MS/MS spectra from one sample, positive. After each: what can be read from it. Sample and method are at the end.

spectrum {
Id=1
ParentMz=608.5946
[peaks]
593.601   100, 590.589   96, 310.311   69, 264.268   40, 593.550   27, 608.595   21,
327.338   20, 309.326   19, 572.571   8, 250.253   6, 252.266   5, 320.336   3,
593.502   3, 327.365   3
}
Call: Best ion formula, uncertain: C39H78NO3+. A better scan would help confirm this. (p = 0.79). Retention time: 492 s.
Peak formulas, by exact mass: 250.253: C17H32N+ | 264.268: C18H34N+ | 310.311: C20H40NO+ | 590.589: C39H76NO2+ (loss of H2O) | 608.595: C39H78NO3+ (precursor)

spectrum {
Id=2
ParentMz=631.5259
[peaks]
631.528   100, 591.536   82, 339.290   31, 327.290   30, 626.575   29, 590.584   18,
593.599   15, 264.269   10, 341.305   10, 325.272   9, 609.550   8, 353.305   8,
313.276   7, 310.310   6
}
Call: Best ion formula, uncertain: C38H72NaO5+. Retention time: 492 s.
Peak formulas, by exact mass: 325.272: C18H38NaO3+ | 327.290: C20H39O3+ | 339.290: C21H39O3+ | 341.305: C21H41O3+ | 353.305: C22H41O3+ | 591.536: C38H71O4+ (loss of HNaO) | 631.528: C38H72NaO5+ (precursor)

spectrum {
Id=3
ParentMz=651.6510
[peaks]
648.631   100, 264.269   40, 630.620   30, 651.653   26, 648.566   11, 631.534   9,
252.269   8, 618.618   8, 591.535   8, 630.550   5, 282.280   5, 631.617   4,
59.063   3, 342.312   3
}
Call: Ranked ion formulas (unconfirmed): C40H83N4O2+, score 0.13. Retention time: 492 s.

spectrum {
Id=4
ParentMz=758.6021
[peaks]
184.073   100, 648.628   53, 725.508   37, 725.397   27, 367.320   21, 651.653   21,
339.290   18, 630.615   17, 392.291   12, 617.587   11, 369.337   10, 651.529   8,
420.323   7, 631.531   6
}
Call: Best ion formula, uncertain: C43H85NO7P+. (p = 0.60). Retention time: 493 s.
Peak formulas, by exact mass: 184.073: C5H15NO4P+ | 339.290: C21H39O3+ | 367.320: C23H43O3+ | 369.337: C23H45O3+ | 392.291: C24H40O4+• | 420.323: C22H47NO4P+ | 617.587: C41H77O3+ | 648.628: C42H82NO3+

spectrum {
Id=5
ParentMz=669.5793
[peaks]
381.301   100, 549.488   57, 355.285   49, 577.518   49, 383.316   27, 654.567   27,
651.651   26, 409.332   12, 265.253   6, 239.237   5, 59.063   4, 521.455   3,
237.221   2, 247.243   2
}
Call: Ranked ion formulas (unconfirmed): C44H77O4+, score 0.42. Retention time: 501 s.

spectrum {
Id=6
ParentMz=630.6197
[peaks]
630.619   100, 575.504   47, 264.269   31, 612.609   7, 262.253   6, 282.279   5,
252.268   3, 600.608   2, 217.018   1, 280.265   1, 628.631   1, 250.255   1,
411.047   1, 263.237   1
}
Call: Best ion formula, uncertain: C42H80NO2+. Retention time: 510 s.

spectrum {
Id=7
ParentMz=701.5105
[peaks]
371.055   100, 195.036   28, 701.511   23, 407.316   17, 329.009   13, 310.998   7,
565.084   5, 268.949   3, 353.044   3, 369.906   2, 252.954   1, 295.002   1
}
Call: Ranked ion formulas (unconfirmed): C39H74O8P+, score 0.82. The first would be C39H73O8P as [M+H]+. Retention time: 512 s.

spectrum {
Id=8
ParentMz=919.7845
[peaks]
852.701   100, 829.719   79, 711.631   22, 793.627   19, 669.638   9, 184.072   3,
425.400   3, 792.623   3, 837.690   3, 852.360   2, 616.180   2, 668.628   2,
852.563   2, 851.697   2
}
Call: Best ion formula, uncertain: C52H108N2O8P+. Retention time: 513 s.

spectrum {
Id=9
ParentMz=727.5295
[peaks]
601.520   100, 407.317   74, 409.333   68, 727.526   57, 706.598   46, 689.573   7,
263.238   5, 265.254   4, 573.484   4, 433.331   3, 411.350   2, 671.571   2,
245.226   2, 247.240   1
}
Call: Best ion formula, uncertain: C43H76KO6+. Retention time: 515 s.
Peak formulas, by exact mass: 263.238: C18H31O+ | 407.317: C25H43O4+ | 409.333: C25H45O4+ | 601.520: C39H69O4+ | 727.526: C43H76KO6+ (precursor)

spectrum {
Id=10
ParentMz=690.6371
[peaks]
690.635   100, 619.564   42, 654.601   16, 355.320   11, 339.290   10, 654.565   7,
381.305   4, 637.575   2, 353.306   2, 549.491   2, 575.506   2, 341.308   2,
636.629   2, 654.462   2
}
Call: A weak lead: Cer 42:0;O3, C42H85NO4, [M+Na]+. This ion alone may not settle the call. (p = 0.69). Retention time: 520 s.
Peak formulas, by exact mass: 339.290: C21H39O3+ | 353.306: C22H41O3+ | 355.320: C22H43O3+ | 619.564: C38H76NaO4+ (loss of C4H9N) | 690.635: C42H85NNaO4+ (precursor)

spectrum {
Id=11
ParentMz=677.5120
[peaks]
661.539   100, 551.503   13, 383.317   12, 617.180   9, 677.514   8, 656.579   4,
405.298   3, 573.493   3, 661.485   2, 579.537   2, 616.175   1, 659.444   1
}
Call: The ion is C39H74KO6+. This ion alone may not settle the call. Much of the strong signal is not assigned to this ion. Retention time: 527 s.

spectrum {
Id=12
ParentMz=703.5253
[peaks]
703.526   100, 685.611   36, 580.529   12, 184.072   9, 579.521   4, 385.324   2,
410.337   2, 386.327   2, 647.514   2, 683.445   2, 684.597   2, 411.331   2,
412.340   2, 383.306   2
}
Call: Best ion formula, uncertain: C41H76KO6+. This ion alone may not settle the call. Retention time: 530 s.

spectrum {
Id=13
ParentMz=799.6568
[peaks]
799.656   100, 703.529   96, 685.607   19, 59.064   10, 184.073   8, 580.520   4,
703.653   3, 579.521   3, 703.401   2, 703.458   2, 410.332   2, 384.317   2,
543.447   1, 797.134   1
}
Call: Best ion formula, uncertain: C49H87N2O6+. This ion alone may not settle the call. Retention time: 531 s.

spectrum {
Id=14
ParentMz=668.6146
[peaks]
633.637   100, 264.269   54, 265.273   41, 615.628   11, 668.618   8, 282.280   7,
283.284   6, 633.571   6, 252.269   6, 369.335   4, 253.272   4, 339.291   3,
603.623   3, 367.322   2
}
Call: The ion is C41H82NO5+. A better scan would help confirm this. Much of the strong signal is not assigned to this ion. Retention time: 533 s.

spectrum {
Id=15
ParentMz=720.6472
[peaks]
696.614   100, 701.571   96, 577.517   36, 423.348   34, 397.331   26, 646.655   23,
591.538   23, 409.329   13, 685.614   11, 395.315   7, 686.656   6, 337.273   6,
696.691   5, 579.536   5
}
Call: Best ion formula, uncertain: C45H86NO5+. A better scan would help confirm this. Much of the strong signal is not assigned to this ion. Retention time: 543 s.

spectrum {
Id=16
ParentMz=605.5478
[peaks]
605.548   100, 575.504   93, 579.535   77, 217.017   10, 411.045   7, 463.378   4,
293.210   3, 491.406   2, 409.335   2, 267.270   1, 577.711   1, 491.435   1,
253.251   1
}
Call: Ranked ion formulas (unconfirmed): C39H73O4+, score 0.40; C37H74NaO4+, score 0.10. Retention time: 555 s.

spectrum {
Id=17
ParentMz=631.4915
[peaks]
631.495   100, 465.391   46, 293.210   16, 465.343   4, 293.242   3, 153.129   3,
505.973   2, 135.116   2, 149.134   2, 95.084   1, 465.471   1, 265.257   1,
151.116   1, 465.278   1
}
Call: Best ion formula, uncertain: C37H68NaO6+. Retention time: 557 s.
Peak formulas, by exact mass: 135.116: C10H15+ | 293.210: C16H30NaO3+ | 465.391: C27H54NaO4+ | 631.495: C37H68NaO6+ (precursor)

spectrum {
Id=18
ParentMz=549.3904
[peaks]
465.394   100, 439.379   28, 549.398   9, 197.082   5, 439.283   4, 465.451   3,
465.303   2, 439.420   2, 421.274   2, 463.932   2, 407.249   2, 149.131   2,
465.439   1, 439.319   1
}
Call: Ranked ion formulas (unconfirmed): C31H53N2O6+, score 0.26. Retention time: 570 s.

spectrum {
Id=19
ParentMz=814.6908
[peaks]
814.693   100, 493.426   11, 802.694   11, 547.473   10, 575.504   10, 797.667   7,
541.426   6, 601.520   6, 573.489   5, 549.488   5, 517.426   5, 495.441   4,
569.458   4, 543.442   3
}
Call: Best ion formula, uncertain: C51H92NO6+. Likely class: Glycerolipids. (p = 0.90). Retention time: 573 s.
Peak formulas, by exact mass: 493.426: C31H57O4+ | 495.441: C31H59O4+ | 517.426: C33H57O4+ | 541.426: C35H57O4+ | 543.442: C35H59O4+ | 547.473: C35H63O4+ | 549.488: C35H65O4+ | 569.458: C37H61O4+ | 573.489: C37H65O4+ | 575.504: C37H67O4+ | 601.520: C39H69O4+ | 797.667: C51H89O6+ (loss of NH3) | 814.693: C51H92NO6+ (precursor)

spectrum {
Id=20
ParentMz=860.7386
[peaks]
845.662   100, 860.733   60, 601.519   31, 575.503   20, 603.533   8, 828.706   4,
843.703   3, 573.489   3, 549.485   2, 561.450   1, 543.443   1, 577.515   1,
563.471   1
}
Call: Best ion formula, uncertain: C53H98NO7+. A better scan would help confirm this. Retention time: 575 s.

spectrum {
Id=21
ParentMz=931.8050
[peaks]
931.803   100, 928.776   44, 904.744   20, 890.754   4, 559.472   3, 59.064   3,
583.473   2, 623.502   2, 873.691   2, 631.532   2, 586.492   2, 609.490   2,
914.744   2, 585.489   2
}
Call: Best ion formula, uncertain: C57H107N2O7+. This ion alone may not settle the call. Retention time: 583 s.

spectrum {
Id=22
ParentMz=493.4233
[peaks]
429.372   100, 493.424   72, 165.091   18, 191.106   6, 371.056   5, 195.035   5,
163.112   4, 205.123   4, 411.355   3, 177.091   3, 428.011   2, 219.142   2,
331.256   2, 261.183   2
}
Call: Ranked ion formulas (unconfirmed): C31H57O4+, score 0.45. Retention time: 590 s.

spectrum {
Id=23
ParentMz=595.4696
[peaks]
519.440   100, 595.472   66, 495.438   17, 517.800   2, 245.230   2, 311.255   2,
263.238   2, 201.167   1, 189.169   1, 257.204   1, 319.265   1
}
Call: Ranked ion formulas (unconfirmed): C37H64NaO4+, score 0.11. Retention time: 592 s.

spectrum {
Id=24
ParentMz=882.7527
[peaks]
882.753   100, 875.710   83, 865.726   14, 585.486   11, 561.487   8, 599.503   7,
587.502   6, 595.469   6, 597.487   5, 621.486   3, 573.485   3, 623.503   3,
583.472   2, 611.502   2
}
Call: The ion is C56H100NO6+. A better scan would help confirm this. Retention time: 596 s.

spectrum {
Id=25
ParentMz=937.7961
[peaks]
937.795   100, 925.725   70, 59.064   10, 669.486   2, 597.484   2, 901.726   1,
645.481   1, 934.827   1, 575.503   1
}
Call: Best ion formula, uncertain: C59H105N2O6+. This ion alone may not settle the call. Retention time: 601 s.

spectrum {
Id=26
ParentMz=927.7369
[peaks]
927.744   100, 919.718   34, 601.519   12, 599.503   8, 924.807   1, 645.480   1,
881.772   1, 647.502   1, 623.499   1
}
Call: Best ion formula, uncertain: C59H100NaO6+. This ion alone may not settle the call. Retention time: 611 s.

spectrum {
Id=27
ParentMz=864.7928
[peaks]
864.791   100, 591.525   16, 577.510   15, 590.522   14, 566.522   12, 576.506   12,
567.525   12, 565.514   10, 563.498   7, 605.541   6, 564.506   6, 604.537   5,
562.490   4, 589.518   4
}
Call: The ion is C54H104NO6+. The selected precursor is its M+2 isotope peak. Retention time: 629 s.

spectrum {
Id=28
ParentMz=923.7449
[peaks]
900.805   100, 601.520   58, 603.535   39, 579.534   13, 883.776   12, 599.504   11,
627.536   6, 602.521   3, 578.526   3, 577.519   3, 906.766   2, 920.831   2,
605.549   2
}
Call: The ion is C57H104KO6+. Likely class: Glycerolipids. (p = 0.91). Retention time: 639 s.
Peak formulas, by exact mass: 579.534: C37H71O4+ | 599.504: C39H67O4+ | 601.520: C39H69O4+ | 603.535: C39H71O4+ | 627.536: C41H71O4+ | 883.776: C57H103O6+ (loss of HK)

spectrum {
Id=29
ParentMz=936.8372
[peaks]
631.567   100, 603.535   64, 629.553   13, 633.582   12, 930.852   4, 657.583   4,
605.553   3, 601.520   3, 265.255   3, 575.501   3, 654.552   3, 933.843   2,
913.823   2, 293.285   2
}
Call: Best ion formula, uncertain: C61H110NO5+. This ion alone may not settle the call. (p = 0.79). Retention time: 646 s.
Peak formulas, by exact mass: 603.535: C39H71O4+ | 629.553: C41H73O4+ | 631.567: C41H75O4+ | 633.582: C41H77O4+

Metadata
Organism: Rattus norvegicus
Study design: Rats received bilateral rotator cuff tears of the supraspinatus muscle. Muscle lipidomes were profiled at 0, 10, 30 and 60 days after surgery to follow changes over time.
Preparation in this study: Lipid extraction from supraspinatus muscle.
Sample metadata: time: 60 days after surgery; health: rotator cuff tear; setting: right shoulder; material: supraspinatus muscle
Title: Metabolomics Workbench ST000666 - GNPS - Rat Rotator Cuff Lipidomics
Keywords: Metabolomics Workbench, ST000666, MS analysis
